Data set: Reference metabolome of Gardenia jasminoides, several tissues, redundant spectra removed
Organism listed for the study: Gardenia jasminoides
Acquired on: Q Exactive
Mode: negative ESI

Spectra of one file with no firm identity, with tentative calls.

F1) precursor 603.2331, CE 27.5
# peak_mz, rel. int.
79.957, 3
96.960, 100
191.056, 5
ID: Tentative formulas, best first: C24H43O15S- (93% of fragment height). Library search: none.

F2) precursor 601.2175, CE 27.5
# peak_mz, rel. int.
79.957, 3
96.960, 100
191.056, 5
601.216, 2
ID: Tentative formulas, best first: C27H42N2O7PS2- (100% of fragment height). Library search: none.

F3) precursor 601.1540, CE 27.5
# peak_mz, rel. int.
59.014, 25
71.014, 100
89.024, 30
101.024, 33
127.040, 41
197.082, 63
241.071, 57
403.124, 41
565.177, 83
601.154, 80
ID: Best ion formula, uncertain: C23H34ClO16-.
Assigned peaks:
59.014: C2H3O2-
71.014: C3H3O2-
89.024: C3H5O3-
101.024: C4H5O3-
127.040: C6H7O3-
197.082: C10H13O4-
601.154: precursor

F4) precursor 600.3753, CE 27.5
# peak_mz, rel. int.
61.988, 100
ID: Tentative formulas, best first: C31H54NO10- (58% of fragment height). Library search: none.

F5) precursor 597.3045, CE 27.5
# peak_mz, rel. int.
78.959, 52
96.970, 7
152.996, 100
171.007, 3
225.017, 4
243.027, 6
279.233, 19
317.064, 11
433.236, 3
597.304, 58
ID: Probably LPI 18:1, C27H51O12P, as [M-H]-.
Assigned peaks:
78.959: O3P-
96.970: H2O4P-
152.996: C3H6O5P-
225.017: C6H10O7P-
597.304: precursor

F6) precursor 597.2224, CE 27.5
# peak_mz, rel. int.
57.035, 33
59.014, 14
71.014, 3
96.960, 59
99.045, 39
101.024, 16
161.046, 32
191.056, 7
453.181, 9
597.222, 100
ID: Fragments with one fitting formula: 101.024 C4H5O3-, 99.045 C5H7O2-, 71.014 C3H3O2-, 59.014 C2H3O2-, 57.035 C3H5O-. Tentative formulas, best first: C25H41O14S- (90% of fragment height). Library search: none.

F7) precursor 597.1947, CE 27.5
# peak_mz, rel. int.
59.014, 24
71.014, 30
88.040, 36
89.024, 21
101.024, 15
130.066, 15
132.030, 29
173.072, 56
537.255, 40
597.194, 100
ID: Fragments with one fitting formula: 173.072 C10H9N2O-, 130.066 C9H8N-, 101.024 C4H5O3-, 89.024 C3H5O3-, 88.040 C3H6NO2-, 71.014 C3H3O2-, 59.014 C2H3O2-. No confident formula. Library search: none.

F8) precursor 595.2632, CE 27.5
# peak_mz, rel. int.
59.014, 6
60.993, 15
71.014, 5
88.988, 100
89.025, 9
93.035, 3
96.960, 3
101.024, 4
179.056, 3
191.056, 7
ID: Fragments with one fitting formula: 89.025 C3H5O3-, 59.014 C2H3O2-. No confident formula. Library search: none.

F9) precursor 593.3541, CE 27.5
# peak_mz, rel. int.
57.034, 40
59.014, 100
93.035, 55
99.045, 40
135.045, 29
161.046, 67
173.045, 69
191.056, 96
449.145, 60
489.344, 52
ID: Best ion formula, uncertain: C29H53O12-.
Assigned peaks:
57.034: C3H5O-
59.014: C2H3O2-
93.035: C6H5O-
99.045: C5H7O2-
135.045: C8H7O2-
161.046: C6H9O5-
173.045: C7H9O5-
191.056: C7H11O6-
489.344: C26H49O8-

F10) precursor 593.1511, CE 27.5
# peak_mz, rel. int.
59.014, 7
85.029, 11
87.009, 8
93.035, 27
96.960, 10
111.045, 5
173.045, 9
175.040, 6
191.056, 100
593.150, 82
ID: Ion C27H29O15-, likely [M-H]- of C27H30O15; structure open.
Assigned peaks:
59.014: C2H3O2-
85.029: C4H5O2-
87.009: C3H3O3-
93.035: C6H5O-
111.045: C6H7O2-
173.045: C7H9O5-
175.040: C10H7O3-
191.056: C7H11O6-
593.150: precursor

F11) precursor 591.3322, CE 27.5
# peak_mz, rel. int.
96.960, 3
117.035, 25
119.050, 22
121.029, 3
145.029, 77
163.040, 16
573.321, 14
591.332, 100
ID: Ion C36H47O7-, likely [M-H]- of C36H48O7; structure open.
Assigned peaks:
117.035: C8H5O-
119.050: C8H7O-
145.029: C9H5O2-
163.040: C9H7O3-
591.332: precursor

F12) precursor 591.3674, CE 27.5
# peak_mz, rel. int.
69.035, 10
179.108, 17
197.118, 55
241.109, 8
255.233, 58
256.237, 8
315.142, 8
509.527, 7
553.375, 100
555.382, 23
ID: Fragments with one fitting formula: 69.035 C4H5O-. No confident formula. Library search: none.

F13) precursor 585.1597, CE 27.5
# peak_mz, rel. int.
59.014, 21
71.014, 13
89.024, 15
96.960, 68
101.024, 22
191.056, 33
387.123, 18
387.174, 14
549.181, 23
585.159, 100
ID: Fragments with one fitting formula: 101.024 C4H5O3-, 89.024 C3H5O3-, 71.014 C3H3O2-, 59.014 C2H3O2-. No confident formula. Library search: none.

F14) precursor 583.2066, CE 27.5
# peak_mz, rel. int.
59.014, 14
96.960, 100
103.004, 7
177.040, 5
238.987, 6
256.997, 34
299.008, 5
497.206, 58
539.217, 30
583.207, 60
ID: Losses from the precursor: CO2 to 539.217, C3H2O3 to 497.206. Fragments with one fitting formula: 103.004 C3H3O4-, 59.014 C2H3O2-. Tentative formulas, best first: C24H39O14S- (95% of fragment height). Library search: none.

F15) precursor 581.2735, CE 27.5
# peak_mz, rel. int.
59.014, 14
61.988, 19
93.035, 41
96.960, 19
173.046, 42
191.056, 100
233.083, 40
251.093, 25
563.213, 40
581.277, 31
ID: Fragments with one fitting formula: 93.035 C6H5O-, 59.014 C2H3O2-. No confident formula. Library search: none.

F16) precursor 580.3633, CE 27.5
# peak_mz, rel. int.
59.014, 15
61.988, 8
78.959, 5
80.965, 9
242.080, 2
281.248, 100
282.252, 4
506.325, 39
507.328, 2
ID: Tentatively the lipid LPC 18:1 (C26H52NO7P, [M+CH3COO]-).
Assigned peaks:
59.014: C2H3O2-
78.959: O3P-
281.248: C18H33O2-
506.325: C25H49NO7P- (C3H6O2 lost)

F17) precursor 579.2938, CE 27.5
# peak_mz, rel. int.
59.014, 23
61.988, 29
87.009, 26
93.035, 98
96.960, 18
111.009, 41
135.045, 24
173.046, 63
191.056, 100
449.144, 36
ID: Fragments with one fitting formula: 173.046 C7H9O5-, 111.009 C5H3O3-, 93.035 C6H5O-, 87.009 C3H3O3-, 59.014 C2H3O2-. No confident formula. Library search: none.

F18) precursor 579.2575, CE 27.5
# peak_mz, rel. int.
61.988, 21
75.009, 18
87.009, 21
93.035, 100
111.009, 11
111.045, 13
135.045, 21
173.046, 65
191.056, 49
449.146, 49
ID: Fragments with one fitting formula: 111.045 C6H7O2-, 111.009 C5H3O3-, 93.035 C6H5O-, 87.009 C3H3O3-, 75.009 C2H3O3-. No confident formula. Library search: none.

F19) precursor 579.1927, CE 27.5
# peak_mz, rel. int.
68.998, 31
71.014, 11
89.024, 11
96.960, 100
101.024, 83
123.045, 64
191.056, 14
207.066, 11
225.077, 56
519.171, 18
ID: Ion C24H35O16-, likely [M+CH3COO]- of C22H32O14; structure open.
Possible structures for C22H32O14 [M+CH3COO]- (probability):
COC(=O)C1=COC(OC2OC(COC3OCC(O)C(O)C3O)C(O)C(O)C2O)C2C(CO)=CCC12 (7%)
C=C1C(O)CC2C(C(=O)OC)=COC(OC3OC(CO)C(O)C(O)C3OC3OCC(O)(CO)C3O)C12 (in silico) (5%)
not listed (88%)
Assigned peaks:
68.998: C3HO2-
71.014: C3H3O2-
89.024: C3H5O3-
101.024: C4H5O3-
123.045: C7H7O2-
191.056: C7H11O6-
207.066: C11H11O4-
225.077: C11H13O5-

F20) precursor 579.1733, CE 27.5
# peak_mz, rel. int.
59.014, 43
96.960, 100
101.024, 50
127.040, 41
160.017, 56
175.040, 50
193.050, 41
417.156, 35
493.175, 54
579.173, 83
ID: Losses from the precursor: C3H2O3 to 493.175. Fragments with one fitting formula: 127.040 C6H7O3-, 101.024 C4H5O3-, 59.014 C2H3O2-. No confident formula. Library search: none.

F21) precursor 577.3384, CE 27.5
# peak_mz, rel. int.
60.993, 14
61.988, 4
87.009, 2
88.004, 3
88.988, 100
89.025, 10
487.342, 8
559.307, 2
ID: Best ion formula, uncertain: C32H49O9-.
Assigned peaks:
60.993: CHO3-
88.988: C2HO4-
89.025: C3H5O3-

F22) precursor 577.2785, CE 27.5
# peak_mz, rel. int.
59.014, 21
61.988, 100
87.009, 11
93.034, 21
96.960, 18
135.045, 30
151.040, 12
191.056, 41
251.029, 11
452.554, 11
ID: Fragments with one fitting formula: 87.009 C3H3O3-, 59.014 C2H3O2-. No confident formula. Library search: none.

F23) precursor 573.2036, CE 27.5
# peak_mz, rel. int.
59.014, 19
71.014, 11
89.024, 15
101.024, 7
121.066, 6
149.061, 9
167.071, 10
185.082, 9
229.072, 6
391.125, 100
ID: Best ion formula, uncertain: C22H37O17-.
Assigned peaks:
59.014: C2H3O2-
71.014: C3H3O2-
89.024: C3H5O3-
101.024: C4H5O3-
121.066: C8H9O-
149.061: C9H9O2-
167.071: C9H11O3-
185.082: C9H13O4-
229.072: C10H13O6-
391.125: C16H23O11-

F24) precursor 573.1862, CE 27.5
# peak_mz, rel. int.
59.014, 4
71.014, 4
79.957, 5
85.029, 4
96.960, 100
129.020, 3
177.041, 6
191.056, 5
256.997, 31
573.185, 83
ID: Tentative formulas, best first: C22H37O15S- (93% of fragment height). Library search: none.

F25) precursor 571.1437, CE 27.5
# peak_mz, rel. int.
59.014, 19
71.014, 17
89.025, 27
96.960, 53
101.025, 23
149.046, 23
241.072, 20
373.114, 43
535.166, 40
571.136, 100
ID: Fragments with one fitting formula: 101.025 C4H5O3-, 89.025 C3H5O3-, 71.014 C3H3O2-, 59.014 C2H3O2-. No confident formula. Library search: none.

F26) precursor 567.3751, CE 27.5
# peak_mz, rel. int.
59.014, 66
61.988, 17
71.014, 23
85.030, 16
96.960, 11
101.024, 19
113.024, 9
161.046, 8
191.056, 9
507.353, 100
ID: Best ion formula, uncertain: C28H55O11-.

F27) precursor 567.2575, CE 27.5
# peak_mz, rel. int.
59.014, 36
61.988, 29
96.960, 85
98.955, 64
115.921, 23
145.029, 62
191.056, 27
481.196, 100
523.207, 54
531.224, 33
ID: Fragments with one fitting formula: 59.014 C2H3O2-. No confident formula. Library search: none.

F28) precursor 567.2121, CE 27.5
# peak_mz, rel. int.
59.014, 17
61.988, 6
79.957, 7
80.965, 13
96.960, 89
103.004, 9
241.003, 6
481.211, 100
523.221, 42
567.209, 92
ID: Fragments with one fitting formula: 103.004 C3H3O4-, 59.014 C2H3O2-. No confident formula. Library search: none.

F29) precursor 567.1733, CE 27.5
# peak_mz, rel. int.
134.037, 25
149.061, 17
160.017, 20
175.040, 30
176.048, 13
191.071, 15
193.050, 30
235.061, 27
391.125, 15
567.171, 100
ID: Best ion formula, uncertain: C26H31O14-.
Assigned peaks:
134.037: C8H6O2-•
149.061: C9H9O2-
175.040: C10H7O3-
176.048: C10H8O3-•
191.071: C11H11O3-
193.050: C10H9O4-
235.061: C12H11O5-
391.125: C16H23O11-
567.171: precursor

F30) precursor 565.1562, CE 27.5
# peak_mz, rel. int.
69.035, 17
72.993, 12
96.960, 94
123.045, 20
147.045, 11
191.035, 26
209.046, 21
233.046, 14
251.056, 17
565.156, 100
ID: Best ion formula, uncertain: C26H29O14-.
Assigned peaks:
69.035: C4H5O-
72.993: C2HO3-
123.045: C7H7O2-
147.045: C9H7O2-
191.035: C10H7O4-
209.046: C10H9O5-
233.046: C12H9O5-
251.056: C12H11O6-
565.156: precursor

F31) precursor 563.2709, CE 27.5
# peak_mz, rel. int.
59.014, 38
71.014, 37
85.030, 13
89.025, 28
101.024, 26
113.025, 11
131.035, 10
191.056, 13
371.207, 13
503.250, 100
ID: Tentatively CC1=C(CCC(C)OC2OC(COC3OCC(O)C(O)C3O)C(O)C(O)C2O)C(C)(C)CC(=O)C1 or a related isomer (C24H40O11, [M+CH3COO]-).
Possible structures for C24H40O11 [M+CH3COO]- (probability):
CC1=C(CCC(C)OC2OC(COC3OCC(O)C(O)C3O)C(O)C(O)C2O)C(C)(C)CC(=O)C1 (11%)
not listed (89%)
Assigned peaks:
59.014: C2H3O2-
71.014: C3H3O2-
85.030: C4H5O2-
89.025: C3H5O3-
101.024: C4H5O3-
113.025: C5H5O3-
131.035: C5H7O4-
191.056: C7H11O6-
503.250: C24H39O11- (C2H4O2 lost)

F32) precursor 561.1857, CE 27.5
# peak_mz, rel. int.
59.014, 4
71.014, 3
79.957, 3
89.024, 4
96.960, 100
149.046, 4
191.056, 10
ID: Tentative formulas, best first: C21H37O15S- (93% of fragment height); C22H33N4O11S- (96% of fragment height). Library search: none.

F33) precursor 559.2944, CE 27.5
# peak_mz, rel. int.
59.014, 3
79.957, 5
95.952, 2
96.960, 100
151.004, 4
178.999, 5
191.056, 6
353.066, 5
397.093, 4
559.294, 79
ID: Tentative formulas, best first: C28H47O9S- (89% of fragment height). The first would be C28H48O9S as [M-H]-. Assuming C28H47O9S-: main product ions: 191.056 C7H11O6-, 96.960 HO4S-. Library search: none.

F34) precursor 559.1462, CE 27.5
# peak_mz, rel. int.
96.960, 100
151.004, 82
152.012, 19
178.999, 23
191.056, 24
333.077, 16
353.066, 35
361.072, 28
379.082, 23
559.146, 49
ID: Ion C27H27O13-, likely [M-H]- of C27H28O13; structure open.
Assigned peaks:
152.012: C7H4O4-•
191.056: C7H11O6-
333.077: C20H13O5-
361.072: C21H13O6-
559.146: precursor
